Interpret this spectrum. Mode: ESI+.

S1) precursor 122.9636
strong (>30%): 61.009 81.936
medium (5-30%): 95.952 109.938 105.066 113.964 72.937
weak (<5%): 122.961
Reads as inorganic or metal-containing ion. A better scan would help confirm this. Elutes at 34.5 min.

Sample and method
Organism or sample type: Streptomyces sp.
Instrument: 6530A Q-TOF LC/MS
Run details: latitude and longitude as deposited: 18.06 N, 89.48 W; strain: KL118A
Study: Mexican Actinobacterial Isolates
